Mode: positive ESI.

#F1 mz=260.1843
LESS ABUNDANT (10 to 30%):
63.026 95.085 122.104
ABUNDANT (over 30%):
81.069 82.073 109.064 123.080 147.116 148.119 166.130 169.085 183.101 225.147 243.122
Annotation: C13H26NO4+; most likely C13H22O4 as [M+NH4]+. No structure assigned. Confidence 0.86. RT = 358 s.
Annotated peaks: m/z 81.069 C6H9+; m/z 95.085 C7H11+; m/z 109.064 C7H9O+; m/z 123.080 C8H11O+; m/z 147.116 C11H15+; m/z 183.101 C10H15O3+ (loss of C3H11NO); m/z 225.147 C13H21O3+ (loss of H2O + NH3)

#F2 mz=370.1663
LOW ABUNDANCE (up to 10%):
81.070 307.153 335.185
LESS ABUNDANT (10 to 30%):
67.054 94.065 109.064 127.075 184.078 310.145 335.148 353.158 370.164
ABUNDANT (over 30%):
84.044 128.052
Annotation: C18H28NO5S+; most likely C18H27NO5S as [M+H]+. No structure assigned. Confidence 0.80. RT = 360 s.
Annotated peaks: m/z 67.054 C5H7+; m/z 81.070 C6H9+; m/z 84.044 C4H6NO+; m/z 94.065 C6H8N+; m/z 109.064 C7H9O+; m/z 127.075 C7H11O2+; m/z 128.052 C6H10NS+; m/z 184.078 C9H14NOS+; m/z 307.153 C17H23O5+ (loss of CH5NS); m/z 310.145 C16H24NO3S+ (loss of C2H4O2); m/z 370.164 C18H28NO5S+ (precursor)

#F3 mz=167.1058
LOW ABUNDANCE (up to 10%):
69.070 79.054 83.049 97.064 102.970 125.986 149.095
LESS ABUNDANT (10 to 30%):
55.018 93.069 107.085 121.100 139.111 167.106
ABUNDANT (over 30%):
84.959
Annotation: The ion is C10H15O2+. Much of the strong signal is not assigned to this ion. RT = 364 s

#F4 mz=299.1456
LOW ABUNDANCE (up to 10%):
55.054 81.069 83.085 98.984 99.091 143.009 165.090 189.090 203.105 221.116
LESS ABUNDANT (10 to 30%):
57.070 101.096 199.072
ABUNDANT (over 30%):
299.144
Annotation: C13H24NaO6+; most likely C13H24O6 as [M+Na]+. No structure assigned. Another ion of the same compound would help confirm this. Confidence 0.76. RT = 361 s.
Annotated peaks: m/z 55.054 C4H7+; m/z 57.070 C4H9+; m/z 81.069 C6H9+; m/z 83.085 C6H11+; m/z 101.096 C6H13O+; m/z 165.090 C10H13O2+; m/z 189.090 C12H13O2+; m/z 203.105 C13H15O2+ (loss of H9NaO4); m/z 221.116 C13H17O3+ (loss of H7NaO3); m/z 299.144 C13H24NaO6+ (precursor)

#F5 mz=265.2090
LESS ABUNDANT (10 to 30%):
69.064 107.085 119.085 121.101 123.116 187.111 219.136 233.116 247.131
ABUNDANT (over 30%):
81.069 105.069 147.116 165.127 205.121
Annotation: Not annotated. RT = 359 s

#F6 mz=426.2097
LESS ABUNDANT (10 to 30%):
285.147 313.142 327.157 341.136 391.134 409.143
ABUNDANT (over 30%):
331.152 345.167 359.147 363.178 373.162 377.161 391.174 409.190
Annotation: C21H32NO8+; most likely C21H28O8 as [M+NH4]+. No structure assigned. Confidence 0.95. RT = 364 s.
Annotated peaks: m/z 285.147 C18H21O3+; m/z 313.142 C19H21O4+; m/z 327.157 C20H23O4+ (loss of CH9NO4); m/z 331.152 C19H23O5+ (loss of C2H9NO3); m/z 341.136 C20H21O5+ (loss of CH11NO3); m/z 345.167 C20H25O5+ (loss of CH7NO3); m/z 359.147 C20H23O6+ (loss of CH9NO2); m/z 363.178 C20H27O6+ (loss of CH5NO2); m/z 373.162 C21H25O6+ (loss of 2 H2O + NH3)

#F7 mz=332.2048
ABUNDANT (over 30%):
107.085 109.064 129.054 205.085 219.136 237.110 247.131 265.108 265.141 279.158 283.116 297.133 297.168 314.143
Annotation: Ion formula probably C16H30NO6+. Confidence 0.56. RT = 366 s.
Annotated peaks: m/z 107.085 C8H11+; m/z 109.064 C7H9O+; m/z 129.054 C6H9O3+; m/z 219.136 C14H19O2+; m/z 237.110 C13H17O4+ (loss of C3H13NO2); m/z 247.131 C15H19O3+ (loss of CH11NO3); m/z 279.158 C16H23O4+ (loss of 2 H2O + NH3); m/z 297.168 C16H25O5+ (loss of H2O + NH3)

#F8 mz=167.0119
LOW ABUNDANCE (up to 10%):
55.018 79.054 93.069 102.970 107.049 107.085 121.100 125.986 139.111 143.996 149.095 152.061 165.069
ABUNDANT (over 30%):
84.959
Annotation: Reads as calcium adduct ion (CaC5H7N2O2+). Confidence 0.76. RT = 366 s

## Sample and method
Listed for the study as a whole: environmental samples, Synechococcus
MS platform: Q Exactive Plus
Preparation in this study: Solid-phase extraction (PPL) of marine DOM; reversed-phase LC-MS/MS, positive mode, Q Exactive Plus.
Sample metadata: material: marine dissolved organic matter mixed with algal extract; method: positive mode MS2, Q Exactive Plus
Project: DOM Inter-Laboratory-LCMS-2021-Lab030
Tags: DOM, Interlab study
